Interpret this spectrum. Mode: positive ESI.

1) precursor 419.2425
strong (>30%): 149.023
medium (5-30%): 125.096 143.107 [C8H15O2+] 81.070 [C6H9+] 97.102 [C7H13+] 141.091 [C8H13O2+] 167.034 [C8H7O4+] 127.112 [C8H15O+] 97.065 [C6H9O+]
weak (<5%): 150.027
-> Ion C24H35O6+, likely [M+H]+ of C24H34O6; structure open. Likely class: Benzene and substituted derivatives. Eluted at 5.5 min.

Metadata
Study organism: Bike
Acquired on: Q Exactive
Study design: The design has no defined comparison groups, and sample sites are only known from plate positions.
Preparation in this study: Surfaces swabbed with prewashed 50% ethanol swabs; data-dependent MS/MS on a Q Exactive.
Sample: material: swab of bike, helmet or lock surface; setting: bike and helmet surfaces; extract: 50% ethanol swab
Dataset: Wide MS Course Human Habitat Group 1
MassIVE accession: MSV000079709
